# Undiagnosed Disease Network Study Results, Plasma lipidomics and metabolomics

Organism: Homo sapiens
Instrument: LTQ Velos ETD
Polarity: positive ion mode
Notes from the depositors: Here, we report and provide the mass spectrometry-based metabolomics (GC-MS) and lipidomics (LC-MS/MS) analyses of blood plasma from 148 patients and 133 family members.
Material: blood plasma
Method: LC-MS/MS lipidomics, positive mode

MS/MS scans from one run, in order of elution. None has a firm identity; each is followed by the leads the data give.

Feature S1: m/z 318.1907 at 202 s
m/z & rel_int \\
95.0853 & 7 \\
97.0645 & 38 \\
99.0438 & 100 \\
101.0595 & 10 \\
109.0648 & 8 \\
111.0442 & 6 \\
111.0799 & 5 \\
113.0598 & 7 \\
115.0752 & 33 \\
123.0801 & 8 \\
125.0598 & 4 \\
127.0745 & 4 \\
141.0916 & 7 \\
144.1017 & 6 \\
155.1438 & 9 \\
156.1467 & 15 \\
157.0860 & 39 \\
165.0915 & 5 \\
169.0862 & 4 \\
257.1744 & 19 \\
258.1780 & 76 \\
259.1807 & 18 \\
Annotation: Ion C15H28NO6+, likely [M+NH4]+ of C15H24O6; structure open.
Peak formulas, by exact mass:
257.1744 = C14H25O4+ (CH3NO2 lost)
169.0862 = C9H13O3+
165.0915 = C10H13O2+
157.0860 = C8H13O3+
155.1438 = C10H19O+
141.0916 = C8H13O2+
125.0598 = C7H9O2+
123.0801 = C8H11O+
115.0752 = C6H11O2+
113.0598 = C6H9O2+
111.0799 = C7H11O+
111.0442 = C6H7O2+
109.0648 = C7H9O+
101.0595 = C5H9O2+
99.0438 = C5H7O2+
97.0645 = C6H9O+
95.0853 = C7H11+

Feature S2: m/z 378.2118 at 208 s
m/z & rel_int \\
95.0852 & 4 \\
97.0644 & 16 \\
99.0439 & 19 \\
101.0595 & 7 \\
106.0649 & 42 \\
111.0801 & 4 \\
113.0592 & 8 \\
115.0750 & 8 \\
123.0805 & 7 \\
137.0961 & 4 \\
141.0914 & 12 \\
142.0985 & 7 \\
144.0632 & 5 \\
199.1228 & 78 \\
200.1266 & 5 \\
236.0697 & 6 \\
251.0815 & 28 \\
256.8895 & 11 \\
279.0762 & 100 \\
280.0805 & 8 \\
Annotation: Ion formula probably C17H32NO8+. This scan alone may not settle the call. Some main peaks are unassigned, so the spectrum may be mixed.

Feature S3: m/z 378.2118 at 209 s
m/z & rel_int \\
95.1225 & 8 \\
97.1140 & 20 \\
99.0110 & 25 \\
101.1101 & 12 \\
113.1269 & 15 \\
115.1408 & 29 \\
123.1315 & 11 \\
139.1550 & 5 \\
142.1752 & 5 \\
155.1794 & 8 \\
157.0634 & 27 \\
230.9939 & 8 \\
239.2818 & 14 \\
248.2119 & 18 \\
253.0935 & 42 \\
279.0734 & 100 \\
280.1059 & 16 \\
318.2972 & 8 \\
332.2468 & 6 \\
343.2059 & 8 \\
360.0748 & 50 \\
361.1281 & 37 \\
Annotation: Ion formula probably C17H32NO8+. This scan alone may not settle the call. Some main peaks are unassigned, so the spectrum may be mixed.

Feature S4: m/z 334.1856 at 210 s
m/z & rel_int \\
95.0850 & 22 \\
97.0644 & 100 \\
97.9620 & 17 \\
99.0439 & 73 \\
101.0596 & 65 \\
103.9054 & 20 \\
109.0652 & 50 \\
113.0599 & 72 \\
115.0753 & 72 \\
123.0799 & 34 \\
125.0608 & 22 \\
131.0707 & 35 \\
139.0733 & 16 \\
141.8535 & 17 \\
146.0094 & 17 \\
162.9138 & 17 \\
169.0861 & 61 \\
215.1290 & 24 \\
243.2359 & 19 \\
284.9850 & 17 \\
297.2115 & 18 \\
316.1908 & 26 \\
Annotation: Ion C15H28NO7+, likely [M+NH4]+ of C15H24O7; structure open. This scan alone may not settle the call.
Peak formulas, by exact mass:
169.0861 = C9H13O3+
131.0707 = C6H11O3+
123.0799 = C8H11O+
115.0753 = C6H11O2+
113.0599 = C6H9O2+
109.0652 = C7H9O+
101.0596 = C5H9O2+
99.0439 = C5H7O2+
97.0644 = C6H9O+
95.0850 = C7H11+

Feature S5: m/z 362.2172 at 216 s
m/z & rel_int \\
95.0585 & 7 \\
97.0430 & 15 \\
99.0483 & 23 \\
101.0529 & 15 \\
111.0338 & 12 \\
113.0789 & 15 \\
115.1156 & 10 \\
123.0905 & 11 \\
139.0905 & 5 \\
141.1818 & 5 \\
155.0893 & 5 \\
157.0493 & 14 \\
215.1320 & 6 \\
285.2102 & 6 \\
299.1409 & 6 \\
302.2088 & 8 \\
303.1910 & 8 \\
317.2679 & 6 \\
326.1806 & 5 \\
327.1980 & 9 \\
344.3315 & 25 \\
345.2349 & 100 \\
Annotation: Ion formula C17H32NO7+; adduct and structure open. This scan alone may not settle the call. Some main peaks are unassigned, so the spectrum may be mixed.

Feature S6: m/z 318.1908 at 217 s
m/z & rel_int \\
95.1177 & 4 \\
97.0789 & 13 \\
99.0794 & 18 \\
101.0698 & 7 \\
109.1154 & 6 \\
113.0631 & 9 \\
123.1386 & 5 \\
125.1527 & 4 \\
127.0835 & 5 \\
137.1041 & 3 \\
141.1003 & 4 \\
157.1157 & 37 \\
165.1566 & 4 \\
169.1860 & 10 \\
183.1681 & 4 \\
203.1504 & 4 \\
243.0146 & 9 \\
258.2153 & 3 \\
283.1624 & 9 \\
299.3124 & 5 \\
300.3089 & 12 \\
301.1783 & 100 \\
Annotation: Ion formula C15H28NO6+; adduct and structure open. This scan alone may not settle the call. Some main peaks are unassigned, so the spectrum may be mixed.

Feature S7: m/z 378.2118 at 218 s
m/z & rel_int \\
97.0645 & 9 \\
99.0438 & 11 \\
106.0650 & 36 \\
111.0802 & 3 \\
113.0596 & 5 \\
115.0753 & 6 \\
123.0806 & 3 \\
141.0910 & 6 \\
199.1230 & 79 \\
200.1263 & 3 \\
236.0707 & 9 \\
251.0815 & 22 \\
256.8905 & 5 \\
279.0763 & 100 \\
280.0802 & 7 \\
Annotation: Low-mass fragments fit 141.0910 C8H13O2+, 115.0753 C6H11O2+, 106.0650 C7H8N+, 99.0438 C5H7O2+. No confident formula. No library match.

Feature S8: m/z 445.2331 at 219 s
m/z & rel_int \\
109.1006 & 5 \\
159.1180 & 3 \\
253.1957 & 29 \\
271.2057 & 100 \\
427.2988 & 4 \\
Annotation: Ion formula probably C24H33N2O6+. This scan alone may not settle the call.
Peak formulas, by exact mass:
271.2057 = C19H27O+
253.1957 = C19H25+
109.1006 = C8H13+

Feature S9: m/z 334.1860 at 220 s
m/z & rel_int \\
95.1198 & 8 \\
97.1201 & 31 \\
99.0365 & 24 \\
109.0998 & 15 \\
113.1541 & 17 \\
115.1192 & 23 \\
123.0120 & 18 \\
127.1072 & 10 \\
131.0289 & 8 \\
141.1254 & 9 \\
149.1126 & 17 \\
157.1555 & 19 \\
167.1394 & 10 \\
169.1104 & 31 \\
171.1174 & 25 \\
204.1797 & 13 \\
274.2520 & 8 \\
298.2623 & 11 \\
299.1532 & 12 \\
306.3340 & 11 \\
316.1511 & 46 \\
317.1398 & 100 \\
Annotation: Ion formula C15H28NO7+; adduct and structure open. This scan alone may not settle the call. Some main peaks are unassigned, so the spectrum may be mixed.

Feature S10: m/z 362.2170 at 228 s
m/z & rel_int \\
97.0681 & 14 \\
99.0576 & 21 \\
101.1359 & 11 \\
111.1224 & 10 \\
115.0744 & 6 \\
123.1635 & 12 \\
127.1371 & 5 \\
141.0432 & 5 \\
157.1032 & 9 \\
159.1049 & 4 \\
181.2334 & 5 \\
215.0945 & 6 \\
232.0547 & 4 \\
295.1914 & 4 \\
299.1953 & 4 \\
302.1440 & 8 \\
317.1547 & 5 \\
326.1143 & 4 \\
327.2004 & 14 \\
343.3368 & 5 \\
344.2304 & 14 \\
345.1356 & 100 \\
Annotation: Ion formula C17H32NO7+; adduct and structure open. This scan alone may not settle the call. Some main peaks are unassigned, so the spectrum may be mixed.

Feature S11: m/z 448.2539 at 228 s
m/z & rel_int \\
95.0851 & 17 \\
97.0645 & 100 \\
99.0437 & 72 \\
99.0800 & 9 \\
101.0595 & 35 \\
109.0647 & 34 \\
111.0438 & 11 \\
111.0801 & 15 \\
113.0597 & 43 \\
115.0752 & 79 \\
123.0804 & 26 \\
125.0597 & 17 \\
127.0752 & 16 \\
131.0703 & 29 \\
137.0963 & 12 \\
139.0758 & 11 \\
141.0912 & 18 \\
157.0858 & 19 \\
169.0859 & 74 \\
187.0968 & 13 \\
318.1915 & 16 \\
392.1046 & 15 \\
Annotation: Ion formula probably C21H38NO9+.
Peak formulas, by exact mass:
318.1915 = C15H28NO6+
187.0968 = C9H15O4+
169.0859 = C9H13O3+
157.0858 = C8H13O3+
141.0912 = C8H13O2+
139.0758 = C8H11O2+
137.0963 = C9H13O+
131.0703 = C6H11O3+
127.0752 = C7H11O2+
125.0597 = C7H9O2+
123.0804 = C8H11O+
115.0752 = C6H11O2+
113.0597 = C6H9O2+
111.0801 = C7H11O+
111.0438 = C6H7O2+
109.0647 = C7H9O+
101.0595 = C5H9O2+
99.0800 = C6H11O+
99.0437 = C5H7O2+
97.0645 = C6H9O+
95.0851 = C7H11+

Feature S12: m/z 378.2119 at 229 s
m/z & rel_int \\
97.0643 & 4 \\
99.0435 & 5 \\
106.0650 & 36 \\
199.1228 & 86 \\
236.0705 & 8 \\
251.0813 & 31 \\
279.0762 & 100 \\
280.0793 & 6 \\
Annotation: Ion formula probably C17H32NO8+. This spectrum alone may not be enough to confirm it. Some main peaks are unassigned, so the spectrum may be mixed.

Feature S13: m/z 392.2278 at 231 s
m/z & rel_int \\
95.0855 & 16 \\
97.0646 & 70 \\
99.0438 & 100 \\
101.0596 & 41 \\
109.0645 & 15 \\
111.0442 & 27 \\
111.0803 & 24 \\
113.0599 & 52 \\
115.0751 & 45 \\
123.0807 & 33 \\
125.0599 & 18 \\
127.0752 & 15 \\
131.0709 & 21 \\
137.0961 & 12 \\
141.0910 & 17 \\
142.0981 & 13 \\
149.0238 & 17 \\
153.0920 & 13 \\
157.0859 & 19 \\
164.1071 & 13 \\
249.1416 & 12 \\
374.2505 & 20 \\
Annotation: Ion formula probably C18H34NO8+.
Peak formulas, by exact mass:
164.1071 = C10H14NO+
157.0859 = C8H13O3+
149.0238 = C8H5O3+
141.0910 = C8H13O2+
137.0961 = C9H13O+
131.0709 = C6H11O3+
127.0752 = C7H11O2+
125.0599 = C7H9O2+
123.0807 = C8H11O+
115.0751 = C6H11O2+
113.0599 = C6H9O2+
111.0803 = C7H11O+
111.0442 = C6H7O2+
109.0645 = C7H9O+
101.0596 = C5H9O2+
99.0438 = C5H7O2+
97.0646 = C6H9O+
95.0855 = C7H11+

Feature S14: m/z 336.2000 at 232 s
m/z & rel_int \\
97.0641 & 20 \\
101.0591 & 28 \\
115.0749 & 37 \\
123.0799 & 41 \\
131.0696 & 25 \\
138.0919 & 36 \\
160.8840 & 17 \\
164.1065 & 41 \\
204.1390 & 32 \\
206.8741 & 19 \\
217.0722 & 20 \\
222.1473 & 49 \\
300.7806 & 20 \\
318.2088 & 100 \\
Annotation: Ion formula probably C15H30NO7+. This spectrum alone may not be enough to confirm it.
Peak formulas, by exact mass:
204.1390 = C13H18NO+
164.1065 = C10H14NO+
131.0696 = C6H11O3+
123.0799 = C8H11O+
115.0749 = C6H11O2+
101.0591 = C5H9O2+
97.0641 = C6H9O+

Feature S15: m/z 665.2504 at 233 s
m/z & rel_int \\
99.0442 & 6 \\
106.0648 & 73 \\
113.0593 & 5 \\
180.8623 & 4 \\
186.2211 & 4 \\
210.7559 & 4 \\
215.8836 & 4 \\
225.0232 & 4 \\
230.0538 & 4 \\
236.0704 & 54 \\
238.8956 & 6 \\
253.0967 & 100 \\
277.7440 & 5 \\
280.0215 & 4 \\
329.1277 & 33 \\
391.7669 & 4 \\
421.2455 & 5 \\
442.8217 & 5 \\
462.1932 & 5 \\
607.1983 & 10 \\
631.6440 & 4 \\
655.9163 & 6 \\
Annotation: Low-mass fragments fit 106.0648 C7H8N+, 99.0442 C5H7O2+. Tentative formulas, best first: C26H41N4O16+, score 0.22; C35H41N2O9S+, score 0.10. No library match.

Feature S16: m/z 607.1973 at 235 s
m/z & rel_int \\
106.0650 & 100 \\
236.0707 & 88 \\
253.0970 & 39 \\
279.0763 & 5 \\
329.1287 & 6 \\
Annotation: Tentative formulas, best first: C24H35N2O16+, score 0.68. If C24H35N2O16+: assigned ions: 329.1287 C21H17N2O2+, 279.0763 C16H11N2O3+, 253.0970 C15H13N2O2+, 236.0707 C15H10NO2+, 106.0650 C7H8N+. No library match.

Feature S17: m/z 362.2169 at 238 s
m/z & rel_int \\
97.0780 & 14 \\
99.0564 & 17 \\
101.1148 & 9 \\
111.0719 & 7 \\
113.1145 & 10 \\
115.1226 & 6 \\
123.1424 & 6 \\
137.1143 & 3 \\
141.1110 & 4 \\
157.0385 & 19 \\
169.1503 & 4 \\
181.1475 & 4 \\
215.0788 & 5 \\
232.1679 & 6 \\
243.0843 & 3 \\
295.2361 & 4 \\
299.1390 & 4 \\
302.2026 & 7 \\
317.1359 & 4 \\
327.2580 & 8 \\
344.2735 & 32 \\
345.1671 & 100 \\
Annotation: Ion formula C17H32NO7+; adduct and structure open. This scan alone may not settle the call. Some main peaks are unassigned, so the spectrum may be mixed.

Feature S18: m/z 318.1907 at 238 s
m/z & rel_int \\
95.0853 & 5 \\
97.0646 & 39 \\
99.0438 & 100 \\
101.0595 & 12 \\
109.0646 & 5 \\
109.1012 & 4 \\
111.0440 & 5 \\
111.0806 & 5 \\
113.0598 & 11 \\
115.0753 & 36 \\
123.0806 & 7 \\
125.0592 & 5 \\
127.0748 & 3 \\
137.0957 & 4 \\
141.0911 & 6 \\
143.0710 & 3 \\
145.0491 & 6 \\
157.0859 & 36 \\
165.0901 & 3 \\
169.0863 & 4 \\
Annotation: Ion C15H28NO6+, likely [M+NH4]+ of C15H24O6; structure open.
Structure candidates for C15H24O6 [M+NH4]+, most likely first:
CC=COC1C(C2COC(C)(C)O2)OC2OC(C)(C)OC21 11%
none of these 89%
Peak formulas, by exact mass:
169.0863 = C9H13O3+
157.0859 = C8H13O3+
145.0491 = C6H9O4+
141.0911 = C8H13O2+
125.0592 = C7H9O2+
123.0806 = C8H11O+
115.0753 = C6H11O2+
113.0598 = C6H9O2+
111.0806 = C7H11O+
111.0440 = C6H7O2+
109.0646 = C7H9O+
101.0595 = C5H9O2+
99.0438 = C5H7O2+
97.0646 = C6H9O+
95.0853 = C7H11+

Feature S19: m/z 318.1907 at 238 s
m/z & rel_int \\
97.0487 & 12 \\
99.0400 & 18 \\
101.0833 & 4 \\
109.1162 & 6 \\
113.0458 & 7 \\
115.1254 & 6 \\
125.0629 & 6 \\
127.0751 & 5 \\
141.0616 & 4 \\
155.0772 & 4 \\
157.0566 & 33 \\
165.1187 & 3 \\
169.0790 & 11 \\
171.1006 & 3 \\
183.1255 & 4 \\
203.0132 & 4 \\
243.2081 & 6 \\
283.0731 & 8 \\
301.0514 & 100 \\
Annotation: Ion formula probably C15H28NO6+. This scan alone may not settle the call. Some main peaks are unassigned, so the spectrum may be mixed.

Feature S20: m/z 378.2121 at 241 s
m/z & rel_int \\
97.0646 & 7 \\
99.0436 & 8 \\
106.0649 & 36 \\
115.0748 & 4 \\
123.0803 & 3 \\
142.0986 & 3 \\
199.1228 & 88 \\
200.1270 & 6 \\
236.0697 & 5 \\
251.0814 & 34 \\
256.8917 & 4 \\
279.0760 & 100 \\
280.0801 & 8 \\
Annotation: Low-mass fragments fit 106.0649 C7H8N+, 97.0646 C6H9O+. No confident formula. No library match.

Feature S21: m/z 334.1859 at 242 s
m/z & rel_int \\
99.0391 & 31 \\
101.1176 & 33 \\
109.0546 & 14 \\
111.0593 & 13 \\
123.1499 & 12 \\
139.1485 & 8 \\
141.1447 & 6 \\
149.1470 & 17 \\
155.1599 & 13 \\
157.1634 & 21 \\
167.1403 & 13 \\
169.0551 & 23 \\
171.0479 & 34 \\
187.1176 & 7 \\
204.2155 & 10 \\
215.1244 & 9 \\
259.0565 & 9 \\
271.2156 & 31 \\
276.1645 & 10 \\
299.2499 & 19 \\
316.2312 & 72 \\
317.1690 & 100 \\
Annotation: Ion formula C15H28NO7+; adduct and structure open. This scan alone may not settle the call. Some main peaks are unassigned, so the spectrum may be mixed.

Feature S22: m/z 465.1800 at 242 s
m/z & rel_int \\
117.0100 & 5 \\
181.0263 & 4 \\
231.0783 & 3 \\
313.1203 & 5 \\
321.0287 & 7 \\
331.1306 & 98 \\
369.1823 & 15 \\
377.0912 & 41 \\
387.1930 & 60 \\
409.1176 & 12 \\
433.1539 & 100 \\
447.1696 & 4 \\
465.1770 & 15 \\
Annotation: Mass differences fit CH4O to 433.1539, C4H8 to 409.1176. Tentative formulas, best first: C20H35O8P2+, score 0.52. Top candidate: [M+H]+ of C20H34O8P2. If C20H35O8P2+: assigned ions: 447.1696 C20H33O7P2+, 433.1539 C19H31O7P2+, 409.1176 C16H27O8P2+, 377.0912 C15H23O7P2+, 369.1823 C19H30O5P+, 321.0287 C11H15O7P2+, 313.1203 C15H22O5P+, 181.0263 C5H10O5P+. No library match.
